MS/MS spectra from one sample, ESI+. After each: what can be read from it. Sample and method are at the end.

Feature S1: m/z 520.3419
86.1034,4.0%
104.1135,22.9%
105.1173,1.7%
125.0057,7.2%
184.0784,100.0% (C12H10NO+)
185.0819,6.1%
258.1142,2.6%
337.2780,3.1%
431.2502,2.0%
449.2610,5.0%
450.2638,1.5%
467.2690,3.3%
502.3312,3.6%
503.3344,1.2%
517.3509,2.2%
518.3566,1.2%
520.3412,17.8% (C26H51NO7P+ (precursor))
-> Likely formula C26H50NO7P ([M+H]+, ion C26H51NO7P+). A better scan would help confirm this. Confidence 0.90. Elutes at 6.4 min.

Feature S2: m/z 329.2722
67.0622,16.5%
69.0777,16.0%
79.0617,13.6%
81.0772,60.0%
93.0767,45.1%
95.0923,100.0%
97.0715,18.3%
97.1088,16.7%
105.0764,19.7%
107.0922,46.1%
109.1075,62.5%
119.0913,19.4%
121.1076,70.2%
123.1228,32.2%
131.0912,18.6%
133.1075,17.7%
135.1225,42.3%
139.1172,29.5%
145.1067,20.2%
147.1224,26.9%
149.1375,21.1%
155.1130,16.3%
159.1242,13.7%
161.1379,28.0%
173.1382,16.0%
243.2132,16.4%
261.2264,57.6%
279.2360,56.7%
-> Ion formula C19H37O4+; adduct and structure open. Some main peaks are unassigned, so the spectrum may be mixed. Elutes at 6.6 min.

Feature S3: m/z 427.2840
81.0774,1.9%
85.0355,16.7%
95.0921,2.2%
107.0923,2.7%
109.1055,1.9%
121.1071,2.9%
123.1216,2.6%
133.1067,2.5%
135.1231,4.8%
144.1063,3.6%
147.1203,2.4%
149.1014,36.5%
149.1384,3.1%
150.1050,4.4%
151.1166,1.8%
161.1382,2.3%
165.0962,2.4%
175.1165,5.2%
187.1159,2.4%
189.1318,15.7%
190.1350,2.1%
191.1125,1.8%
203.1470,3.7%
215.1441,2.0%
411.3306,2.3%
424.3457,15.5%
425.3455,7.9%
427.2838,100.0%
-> Best ion formula, uncertain: C25H40NaO4+. Another ion of the same compound would help confirm this. Elutes at 6.7 min.

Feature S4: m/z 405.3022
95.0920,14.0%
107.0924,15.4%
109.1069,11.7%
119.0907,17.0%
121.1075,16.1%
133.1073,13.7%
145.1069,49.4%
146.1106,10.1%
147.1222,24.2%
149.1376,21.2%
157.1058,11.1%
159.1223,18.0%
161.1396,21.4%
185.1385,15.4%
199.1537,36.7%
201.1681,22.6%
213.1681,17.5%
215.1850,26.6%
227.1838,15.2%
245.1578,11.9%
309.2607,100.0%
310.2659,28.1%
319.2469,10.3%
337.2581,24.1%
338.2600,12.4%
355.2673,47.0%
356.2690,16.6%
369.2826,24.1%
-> Ion formula C25H41O4+; adduct and structure open. A better scan would help confirm this. Some main peaks are unassigned, so the spectrum may be mixed. Elutes at 6.7 min.

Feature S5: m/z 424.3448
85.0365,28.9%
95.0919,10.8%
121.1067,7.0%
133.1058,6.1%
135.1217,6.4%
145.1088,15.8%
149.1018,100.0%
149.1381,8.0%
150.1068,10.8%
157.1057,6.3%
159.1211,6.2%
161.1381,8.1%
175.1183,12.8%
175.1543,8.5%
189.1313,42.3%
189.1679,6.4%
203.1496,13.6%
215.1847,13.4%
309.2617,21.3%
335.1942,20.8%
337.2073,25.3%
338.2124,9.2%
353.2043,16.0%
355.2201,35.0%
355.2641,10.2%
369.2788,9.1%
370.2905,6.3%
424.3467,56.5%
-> Best ion formula, uncertain: C25H46NO4+. A better scan would help confirm this. Some main peaks are unassigned, so the spectrum may be mixed. Elutes at 6.8 min.

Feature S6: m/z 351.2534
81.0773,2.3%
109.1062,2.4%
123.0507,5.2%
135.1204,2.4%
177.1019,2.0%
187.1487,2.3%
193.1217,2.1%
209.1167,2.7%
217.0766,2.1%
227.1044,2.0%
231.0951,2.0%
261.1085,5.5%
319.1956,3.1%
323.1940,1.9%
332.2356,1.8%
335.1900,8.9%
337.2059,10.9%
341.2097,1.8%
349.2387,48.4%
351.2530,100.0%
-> Ranked ion formulas (unconfirmed): C21H35O4+ (33% of fragment height). Elutes at 6.9 min.

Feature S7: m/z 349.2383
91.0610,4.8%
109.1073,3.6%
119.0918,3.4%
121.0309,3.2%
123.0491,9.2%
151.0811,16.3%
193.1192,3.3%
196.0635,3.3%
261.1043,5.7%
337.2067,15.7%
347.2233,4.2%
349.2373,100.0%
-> Best ion formula, uncertain: C21H33O4+. A better scan would help confirm this. Elutes at 6.9 min.

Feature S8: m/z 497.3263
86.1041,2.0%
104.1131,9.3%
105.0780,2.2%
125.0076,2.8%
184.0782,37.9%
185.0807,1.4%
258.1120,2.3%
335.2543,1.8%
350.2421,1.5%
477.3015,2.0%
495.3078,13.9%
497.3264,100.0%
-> Best ion formula, uncertain: C29H46NaO5+. A better scan would help confirm this. Elutes at 7.0 min.

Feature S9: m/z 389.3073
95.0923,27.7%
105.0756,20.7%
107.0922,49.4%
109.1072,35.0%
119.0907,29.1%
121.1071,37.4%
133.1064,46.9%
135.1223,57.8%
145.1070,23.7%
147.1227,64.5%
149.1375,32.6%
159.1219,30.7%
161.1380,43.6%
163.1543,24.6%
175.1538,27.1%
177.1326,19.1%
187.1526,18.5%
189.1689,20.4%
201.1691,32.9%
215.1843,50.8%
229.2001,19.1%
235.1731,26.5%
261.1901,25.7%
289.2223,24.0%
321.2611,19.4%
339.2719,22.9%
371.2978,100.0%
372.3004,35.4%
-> Ion formula C25H41O3+; adduct and structure open. Some main peaks are unassigned, so the spectrum may be mixed. Elutes at 7.0 min.

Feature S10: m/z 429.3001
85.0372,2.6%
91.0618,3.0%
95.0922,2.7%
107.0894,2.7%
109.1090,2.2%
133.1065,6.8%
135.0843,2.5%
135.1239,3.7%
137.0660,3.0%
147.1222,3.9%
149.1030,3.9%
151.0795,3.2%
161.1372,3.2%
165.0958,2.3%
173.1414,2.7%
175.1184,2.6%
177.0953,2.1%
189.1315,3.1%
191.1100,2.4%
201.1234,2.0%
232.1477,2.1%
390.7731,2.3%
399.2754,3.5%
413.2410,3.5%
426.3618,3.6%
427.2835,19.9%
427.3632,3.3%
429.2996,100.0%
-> Best ion formula, uncertain: C25H42NaO4+. A better scan would help confirm this. Elutes at 7.0 min.

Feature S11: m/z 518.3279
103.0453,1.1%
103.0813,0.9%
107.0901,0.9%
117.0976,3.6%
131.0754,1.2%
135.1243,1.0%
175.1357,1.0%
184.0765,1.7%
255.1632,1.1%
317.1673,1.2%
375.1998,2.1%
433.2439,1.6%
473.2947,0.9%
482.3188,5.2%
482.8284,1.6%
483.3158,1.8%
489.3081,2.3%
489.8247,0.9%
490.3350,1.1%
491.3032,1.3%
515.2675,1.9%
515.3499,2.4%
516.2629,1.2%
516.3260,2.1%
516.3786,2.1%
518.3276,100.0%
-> Best ion formula, uncertain: C26H49NO7P+. A better scan would help confirm this. Elutes at 7.1 min.

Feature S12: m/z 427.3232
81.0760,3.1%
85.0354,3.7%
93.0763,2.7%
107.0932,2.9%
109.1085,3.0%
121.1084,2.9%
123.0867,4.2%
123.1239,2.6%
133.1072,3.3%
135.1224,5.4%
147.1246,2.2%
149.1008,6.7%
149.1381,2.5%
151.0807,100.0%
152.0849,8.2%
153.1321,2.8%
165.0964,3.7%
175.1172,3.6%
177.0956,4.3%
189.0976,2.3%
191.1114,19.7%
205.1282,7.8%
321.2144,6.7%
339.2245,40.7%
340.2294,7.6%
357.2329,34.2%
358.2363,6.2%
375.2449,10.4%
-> Likely formula C28H42O3 ([M+H]+, ion C28H43O3+). Some main peaks are unassigned, so the spectrum may be mixed. Elutes at 7.2 min.

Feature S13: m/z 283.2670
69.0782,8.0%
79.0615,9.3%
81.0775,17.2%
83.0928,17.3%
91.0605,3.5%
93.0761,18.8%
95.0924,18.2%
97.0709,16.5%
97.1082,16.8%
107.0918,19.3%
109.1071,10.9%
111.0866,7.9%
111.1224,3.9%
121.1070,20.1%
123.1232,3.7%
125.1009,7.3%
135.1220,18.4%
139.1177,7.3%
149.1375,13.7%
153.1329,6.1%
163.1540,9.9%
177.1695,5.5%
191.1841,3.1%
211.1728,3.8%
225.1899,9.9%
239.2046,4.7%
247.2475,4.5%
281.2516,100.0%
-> Best ion formula, uncertain: C18H35O2+. Some main peaks are unassigned, so the spectrum may be mixed. Elutes at 7.2 min.

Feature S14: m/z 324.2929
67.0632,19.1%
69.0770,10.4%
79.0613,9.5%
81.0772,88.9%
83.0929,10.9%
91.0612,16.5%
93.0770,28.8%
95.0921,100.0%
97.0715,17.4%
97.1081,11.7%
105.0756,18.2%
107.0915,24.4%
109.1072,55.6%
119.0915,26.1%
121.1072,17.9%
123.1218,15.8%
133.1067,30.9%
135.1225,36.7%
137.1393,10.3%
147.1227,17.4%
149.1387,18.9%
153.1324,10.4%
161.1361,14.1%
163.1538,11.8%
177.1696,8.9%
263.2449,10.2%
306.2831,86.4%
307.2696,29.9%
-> Best ion formula, uncertain: C20H38NO2+. A better scan would help confirm this. Some main peaks are unassigned, so the spectrum may be mixed. Elutes at 7.2 min.

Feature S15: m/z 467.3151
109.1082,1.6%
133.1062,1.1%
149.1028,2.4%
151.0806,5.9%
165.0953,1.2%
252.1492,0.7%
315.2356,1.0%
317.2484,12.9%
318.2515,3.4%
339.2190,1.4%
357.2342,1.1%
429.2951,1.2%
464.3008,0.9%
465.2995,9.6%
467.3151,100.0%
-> Best ion formula, uncertain: C28H44NaO4+. A better scan would help confirm this. Elutes at 7.3 min.

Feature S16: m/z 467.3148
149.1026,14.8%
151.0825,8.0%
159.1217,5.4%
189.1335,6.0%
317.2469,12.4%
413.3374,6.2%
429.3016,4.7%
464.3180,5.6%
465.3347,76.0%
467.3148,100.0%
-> Best ion formula, uncertain: C28H44NaO4+. A better scan would help confirm this. Elutes at 7.4 min.

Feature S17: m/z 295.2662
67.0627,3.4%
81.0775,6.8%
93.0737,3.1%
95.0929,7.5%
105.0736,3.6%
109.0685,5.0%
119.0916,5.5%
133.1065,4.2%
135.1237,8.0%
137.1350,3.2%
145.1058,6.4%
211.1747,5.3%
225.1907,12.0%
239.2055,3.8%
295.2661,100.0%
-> Best ion formula, uncertain: C19H35O2+. A better scan would help confirm this. Elutes at 7.5 min.

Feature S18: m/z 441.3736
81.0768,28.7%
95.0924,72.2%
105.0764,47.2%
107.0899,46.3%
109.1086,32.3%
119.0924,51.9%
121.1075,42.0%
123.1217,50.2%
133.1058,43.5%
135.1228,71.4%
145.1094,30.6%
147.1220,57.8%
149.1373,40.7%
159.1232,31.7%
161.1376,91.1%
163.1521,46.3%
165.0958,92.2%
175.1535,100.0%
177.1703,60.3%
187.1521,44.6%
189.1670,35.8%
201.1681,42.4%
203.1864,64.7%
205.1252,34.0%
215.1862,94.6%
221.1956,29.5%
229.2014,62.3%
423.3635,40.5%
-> Ion formula C30H49O2+; adduct and structure open. Some main peaks are unassigned, so the spectrum may be mixed. Elutes at 7.6 min.

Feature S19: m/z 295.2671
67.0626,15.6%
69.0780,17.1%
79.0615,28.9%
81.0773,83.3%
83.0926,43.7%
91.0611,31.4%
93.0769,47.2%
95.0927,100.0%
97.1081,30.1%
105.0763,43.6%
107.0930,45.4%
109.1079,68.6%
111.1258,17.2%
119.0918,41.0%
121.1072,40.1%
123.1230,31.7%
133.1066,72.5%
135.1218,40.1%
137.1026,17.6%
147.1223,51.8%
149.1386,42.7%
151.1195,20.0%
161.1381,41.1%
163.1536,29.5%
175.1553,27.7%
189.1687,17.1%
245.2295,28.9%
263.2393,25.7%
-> Best ion formula, uncertain: C19H35O2+. Some main peaks are unassigned, so the spectrum may be mixed. Elutes at 7.8 min.

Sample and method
Organism: Mus musculus
Acquired on: impact
Time: day 14 post-infection
Method: LC-MS C18 positive ESI, maXis Impact
Material: feces
Extract: 50% methanol
Infection phase: post
Treatment: Trypanosoma cruzi infection (CL+Luc)
Health: Chagas disease (infected)
Latitude and longitude as deposited: 32.84 N, 117.26 W
